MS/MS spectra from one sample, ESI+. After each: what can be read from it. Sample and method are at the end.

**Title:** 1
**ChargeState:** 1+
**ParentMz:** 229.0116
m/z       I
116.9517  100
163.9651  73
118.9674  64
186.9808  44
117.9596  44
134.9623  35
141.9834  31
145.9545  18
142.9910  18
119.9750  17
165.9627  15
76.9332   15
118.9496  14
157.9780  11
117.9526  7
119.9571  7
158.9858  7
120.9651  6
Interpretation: Likely inorganic or metal-containing ion. Observed at 665 s.

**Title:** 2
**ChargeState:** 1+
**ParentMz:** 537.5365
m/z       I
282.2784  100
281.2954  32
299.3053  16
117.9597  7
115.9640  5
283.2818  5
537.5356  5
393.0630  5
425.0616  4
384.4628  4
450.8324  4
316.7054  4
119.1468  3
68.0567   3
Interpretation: Tentatively N-[2-(hexadecanoylamino)ethyl]hexadecanamide, CCCCCCCCCCCCCCCC(=O)NCCNC(=O)CCCCCCCCCCCCCCC or a related isomer (C34H68N2O2, [M+H]+). Class: Fatty Acyls. This scan alone may not settle the call. Observed at 667 s.
Assigned peaks: 281.2954 = C18H37N2+; 282.2784 = C18H36NO+; 299.3053 = C18H39N2O+; 537.5356 = C34H69N2O2+ precursor
Candidates for C34H68N2O2 [M+H]+, with the chance of each: N-[2-(hexadecanoylamino)ethyl]hexadecanamide, CCCCCCCCCCCCCCCC(=O)NCCNC(=O)CCCCCCCCCCCCCCC 0.65; 2-hexyl-N-[2-(2-hexyldecanoylamino)ethyl]decanamide, CCCCCCCCC(CCCCCC)C(=O)NCCNC(=O)C(CCCCCC)CCCCCCCC 0.03; other 0.32

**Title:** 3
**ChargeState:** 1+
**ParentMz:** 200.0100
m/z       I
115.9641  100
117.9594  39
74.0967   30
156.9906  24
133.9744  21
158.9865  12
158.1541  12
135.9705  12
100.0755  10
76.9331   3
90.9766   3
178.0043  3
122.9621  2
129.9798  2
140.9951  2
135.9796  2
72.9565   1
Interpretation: Likely inorganic or metal-containing ion. Observed at 668 s.

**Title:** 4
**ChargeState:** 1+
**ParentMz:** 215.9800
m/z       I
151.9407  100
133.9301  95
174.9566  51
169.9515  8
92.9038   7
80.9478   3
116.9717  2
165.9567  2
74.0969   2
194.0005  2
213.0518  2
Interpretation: Likely inorganic or metal-containing ion. Observed at 680 s.

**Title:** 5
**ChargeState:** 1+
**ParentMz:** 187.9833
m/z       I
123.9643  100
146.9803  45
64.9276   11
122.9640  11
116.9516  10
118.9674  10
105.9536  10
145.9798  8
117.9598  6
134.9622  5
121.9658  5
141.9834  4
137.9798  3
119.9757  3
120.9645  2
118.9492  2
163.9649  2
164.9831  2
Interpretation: Likely inorganic or metal-containing ion. Observed at 677 s.

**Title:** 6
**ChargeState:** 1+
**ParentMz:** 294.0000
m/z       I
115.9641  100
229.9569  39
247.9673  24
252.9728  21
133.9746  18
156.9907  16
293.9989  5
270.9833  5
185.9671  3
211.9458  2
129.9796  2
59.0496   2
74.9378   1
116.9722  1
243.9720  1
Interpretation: Likely inorganic or metal-containing ion. Observed at 672 s.

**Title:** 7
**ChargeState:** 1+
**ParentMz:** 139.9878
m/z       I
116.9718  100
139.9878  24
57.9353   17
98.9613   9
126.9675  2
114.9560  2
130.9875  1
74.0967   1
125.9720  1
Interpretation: Likely inorganic or metal-containing ion. This scan alone may not settle the call. Observed at 685 s.

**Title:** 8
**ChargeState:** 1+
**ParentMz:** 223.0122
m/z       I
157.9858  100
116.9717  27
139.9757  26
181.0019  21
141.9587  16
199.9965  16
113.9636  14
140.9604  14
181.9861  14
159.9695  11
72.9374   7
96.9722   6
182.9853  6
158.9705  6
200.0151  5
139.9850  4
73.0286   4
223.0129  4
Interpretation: Likely inorganic or metal-containing ion. Observed at 680 s.

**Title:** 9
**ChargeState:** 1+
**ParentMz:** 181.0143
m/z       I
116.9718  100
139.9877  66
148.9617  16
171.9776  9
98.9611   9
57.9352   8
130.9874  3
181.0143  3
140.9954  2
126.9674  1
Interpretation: Likely inorganic or metal-containing ion. Observed at 668 s.

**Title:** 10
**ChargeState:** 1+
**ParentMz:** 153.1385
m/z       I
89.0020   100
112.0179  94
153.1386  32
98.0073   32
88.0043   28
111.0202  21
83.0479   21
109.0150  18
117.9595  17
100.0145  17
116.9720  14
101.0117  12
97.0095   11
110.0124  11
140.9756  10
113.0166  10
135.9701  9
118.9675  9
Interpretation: Ion formula C9H17N2+; adduct and structure open. Another ion of the same compound would help confirm this. Much of the strong signal is not assigned to this ion. Observed at 678 s.

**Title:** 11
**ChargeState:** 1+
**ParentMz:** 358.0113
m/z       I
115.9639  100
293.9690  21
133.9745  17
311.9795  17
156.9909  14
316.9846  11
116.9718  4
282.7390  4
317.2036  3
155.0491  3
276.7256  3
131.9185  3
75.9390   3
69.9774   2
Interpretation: Likely inorganic or metal-containing ion. Observed at 668 s.

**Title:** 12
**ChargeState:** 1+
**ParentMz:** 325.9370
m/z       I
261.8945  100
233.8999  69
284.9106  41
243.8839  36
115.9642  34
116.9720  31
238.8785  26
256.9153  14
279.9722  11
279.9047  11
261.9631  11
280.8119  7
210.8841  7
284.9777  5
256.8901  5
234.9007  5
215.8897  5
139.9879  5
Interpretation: Likely inorganic or metal-containing ion. Observed at 688 s.

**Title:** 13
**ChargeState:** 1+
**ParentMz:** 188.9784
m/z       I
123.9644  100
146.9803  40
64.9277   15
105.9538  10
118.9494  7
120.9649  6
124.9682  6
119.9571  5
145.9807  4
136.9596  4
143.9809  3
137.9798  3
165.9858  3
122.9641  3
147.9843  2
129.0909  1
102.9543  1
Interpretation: Likely inorganic or metal-containing ion. Observed at 668 s.

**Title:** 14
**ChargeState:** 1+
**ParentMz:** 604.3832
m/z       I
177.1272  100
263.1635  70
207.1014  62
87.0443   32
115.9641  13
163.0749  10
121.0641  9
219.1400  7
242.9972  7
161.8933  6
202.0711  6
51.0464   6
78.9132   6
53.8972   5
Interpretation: Likely Cc1cc(CCC(=O)OCCOCCOCCOC(=O)CCc2cc(C)c(O)c(C(C)(C)C)c2)cc(C(C)(C)C)c1O (C34H50O8, [M+NH4]+). Class: Benzene and substituted derivatives. Observed at 664 s.
Assigned peaks: 87.0443 = C4H7O2+; 121.0641 = C8H9O+; 163.0749 = C10H11O2+; 177.1272 = C12H17O+; 202.0711 = C8H12NO5+; 207.1014 = C12H15O3+; 263.1635 = C16H23O3+
Candidates for C34H50O8 [M+NH4]+, with the chance of each: Cc1cc(CCC(=O)OCCOCCOCCOC(=O)CCc2cc(C)c(O)c(C(C)(C)C)c2)cc(C(C)(C)C)c1O 0.83; other 0.17

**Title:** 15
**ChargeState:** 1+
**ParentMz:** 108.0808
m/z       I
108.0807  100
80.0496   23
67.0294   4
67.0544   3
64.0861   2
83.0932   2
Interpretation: Likely formula C7H9N ([M+H]+, ion C7H10N+). Observed at 673 s.
Assigned peaks: 67.0544 = C5H7+ (C2H3N lost); 80.0496 = C5H6N+ (C2H4 lost); 108.0807 = C7H10N+ precursor
Candidates for C7H10N [M]+, with the chance of each: 1-ethylpyridin-1-ium, CC[n+]1ccccc1 0.13; other 0.87

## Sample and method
Sample origin: Mus musculus
MS platform: Q Exactive
Method: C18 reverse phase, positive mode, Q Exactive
Treatment: sleep deprivation
Strain: C57BL/6N
Extract: methanol-water (4:1)
Material: serum
Title: ONR Primary - plasma
Repository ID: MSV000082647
